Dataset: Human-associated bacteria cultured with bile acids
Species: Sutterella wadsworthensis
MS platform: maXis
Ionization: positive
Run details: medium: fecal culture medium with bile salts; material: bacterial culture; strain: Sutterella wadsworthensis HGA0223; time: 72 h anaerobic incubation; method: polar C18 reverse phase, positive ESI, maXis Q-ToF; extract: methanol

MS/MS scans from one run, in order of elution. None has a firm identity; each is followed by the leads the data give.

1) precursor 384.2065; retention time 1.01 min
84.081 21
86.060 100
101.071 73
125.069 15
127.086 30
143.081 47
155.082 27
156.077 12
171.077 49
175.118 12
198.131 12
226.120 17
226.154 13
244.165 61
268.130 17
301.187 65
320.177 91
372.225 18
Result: Fragments with one fitting formula: 143.081 C6H11N2O2+, 101.071 C4H9N2O+, 86.060 C4H8NO+, 84.081 C5H10N+. Often a marker: 84.081 (lysine or pipecolate immonium); isomers are possible.

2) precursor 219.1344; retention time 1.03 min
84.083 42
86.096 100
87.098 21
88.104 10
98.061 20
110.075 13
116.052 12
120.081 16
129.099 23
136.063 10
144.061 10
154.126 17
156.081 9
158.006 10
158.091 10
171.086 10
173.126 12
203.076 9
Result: Ion formula probably C9H19N2O4+.

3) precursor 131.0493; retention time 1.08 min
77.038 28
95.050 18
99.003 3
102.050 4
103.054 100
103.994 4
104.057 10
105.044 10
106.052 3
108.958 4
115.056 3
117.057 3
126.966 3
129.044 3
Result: Composition C9H7O+; not identified further. A better scan would help confirm this. (p = 0.98).
Peak formulas, by exact mass: m/z 77.038 C6H5+ (C3H2O lost); m/z 103.054 C8H7+ (CO lost)

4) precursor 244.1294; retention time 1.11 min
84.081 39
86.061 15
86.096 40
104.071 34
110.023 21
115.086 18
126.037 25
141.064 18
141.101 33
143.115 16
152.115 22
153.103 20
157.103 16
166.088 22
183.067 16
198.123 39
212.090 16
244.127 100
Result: Mass differences fit C5H7NO3 to 115.086. Ranked ion formulas (unconfirmed): C10H18N3O4+ 0.74. Top candidate: [M+H]+ of C10H17N3O4. If C10H18N3O4+: fragment formulas: 198.123 C9H16N3O2+, 153.103 C8H13N2O+, 115.086 C5H11N2O+, 110.023 C5H4NO2+, 104.071 C4H10NO2+, 86.096 C5H12N+, 86.061 C4H8NO+, 84.081 C5H10N+.

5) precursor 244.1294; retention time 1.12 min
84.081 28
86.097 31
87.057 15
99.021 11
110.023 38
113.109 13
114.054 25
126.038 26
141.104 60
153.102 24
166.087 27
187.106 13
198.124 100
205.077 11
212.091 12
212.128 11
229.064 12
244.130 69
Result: Ion formula probably C10H18N3O4+. Likely class: Carboxylic acids and derivatives. (p = 0.80).
Possible structures for C10H17N3O4 [M+H]+ (probability): O=CNCC(=O)NC(CO)CC1CCNC1=O: 0.15; NCC(=O)NCC(=O)NCC1(C(=O)O)CCC1: 0.04; something else: 0.81
Peak formulas, by exact mass: m/z 84.081 C5H10N+; m/z 86.097 C5H12N+; m/z 110.023 C5H4NO2+; m/z 114.054 C5H8NO2+; m/z 153.102 C8H13N2O+ (C2H5NO3 lost); m/z 166.087 C9H12NO2+ (CH6N2O2 lost); m/z 198.124 C9H16N3O2+ (CH2O2 lost); m/z 244.130 C10H18N3O4+ precursor

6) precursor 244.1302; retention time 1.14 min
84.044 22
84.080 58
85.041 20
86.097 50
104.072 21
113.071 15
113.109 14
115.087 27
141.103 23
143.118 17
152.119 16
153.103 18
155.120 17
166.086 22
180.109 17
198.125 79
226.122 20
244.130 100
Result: Composition C10H18N3O4+; not identified further. A better scan would help confirm this.

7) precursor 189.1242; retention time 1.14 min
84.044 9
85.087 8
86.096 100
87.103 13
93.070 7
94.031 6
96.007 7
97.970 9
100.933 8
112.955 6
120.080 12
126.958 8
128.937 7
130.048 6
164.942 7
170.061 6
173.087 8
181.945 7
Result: Ion C8H17N2O3+, likely [M+H]+ of C8H16N2O3; structure open. Likely class: Carboxylic acids and derivatives. (p = 0.84).
Possible structures for C8H16N2O3 [M+H]+ (probability): Gly-Leu, CC(C)CC(NC(=O)CN)C(=O)O: 0.11; something else: 0.89
Peak formulas, by exact mass: m/z 84.044 C4H6NO+; m/z 86.096 C5H12N+; m/z 93.070 C7H9+ (CH8N2O3 lost); m/z 96.007 C4H2NO2+ (C4H15NO lost)

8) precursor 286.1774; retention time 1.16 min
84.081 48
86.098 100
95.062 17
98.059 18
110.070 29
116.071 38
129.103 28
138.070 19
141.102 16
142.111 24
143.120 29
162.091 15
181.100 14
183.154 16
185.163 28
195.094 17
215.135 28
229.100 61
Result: Ion formula probably C13H24N3O4+. A better scan would help confirm this. Much of the strong signal is not assigned to this ion.
